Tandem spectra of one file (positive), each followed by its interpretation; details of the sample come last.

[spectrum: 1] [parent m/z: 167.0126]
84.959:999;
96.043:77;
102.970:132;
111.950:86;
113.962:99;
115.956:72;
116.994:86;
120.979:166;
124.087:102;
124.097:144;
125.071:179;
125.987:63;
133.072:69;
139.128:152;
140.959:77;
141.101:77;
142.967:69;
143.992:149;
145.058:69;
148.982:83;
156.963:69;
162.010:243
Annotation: Reads as calcium adduct ion (CaC5H7N2O2+). A better scan would help confirm this. Confidence 0.87. RT 12.8 min.

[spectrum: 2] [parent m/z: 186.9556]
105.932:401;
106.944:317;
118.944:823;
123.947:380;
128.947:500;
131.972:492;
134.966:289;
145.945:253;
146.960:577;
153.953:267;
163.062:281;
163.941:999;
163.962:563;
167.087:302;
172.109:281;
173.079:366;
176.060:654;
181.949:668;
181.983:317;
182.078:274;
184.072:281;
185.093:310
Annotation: Reads as inorganic or metal-containing ion. A better scan would help confirm this. Confidence 0.78. RT 12.9 min.

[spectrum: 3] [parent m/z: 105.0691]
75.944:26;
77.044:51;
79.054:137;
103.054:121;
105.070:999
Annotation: Best ion formula, uncertain: C8H9+. RT 12.9 min.

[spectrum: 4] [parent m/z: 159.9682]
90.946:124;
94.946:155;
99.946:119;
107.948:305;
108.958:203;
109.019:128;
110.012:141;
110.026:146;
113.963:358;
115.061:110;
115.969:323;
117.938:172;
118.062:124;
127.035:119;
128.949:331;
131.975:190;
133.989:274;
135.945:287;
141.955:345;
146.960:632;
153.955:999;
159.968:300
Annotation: Reads as inorganic or metal-containing ion. Confidence 0.80. RT 13.0 min.

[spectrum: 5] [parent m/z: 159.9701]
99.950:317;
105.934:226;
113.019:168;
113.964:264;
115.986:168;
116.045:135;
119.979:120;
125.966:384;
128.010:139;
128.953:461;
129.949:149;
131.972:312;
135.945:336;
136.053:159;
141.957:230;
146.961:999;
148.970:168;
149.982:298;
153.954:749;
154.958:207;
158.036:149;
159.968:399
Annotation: Reads as inorganic or metal-containing ion. A better scan would help confirm this. Confidence 0.78. RT 13.0 min.

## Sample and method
Source given for the study: Escherichia coli
Instrument: maXis 4G
Run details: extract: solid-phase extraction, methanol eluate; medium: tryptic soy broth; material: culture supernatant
Study: AMG Bloom Attack
Tags: bacteria, cultures, bloom
Repository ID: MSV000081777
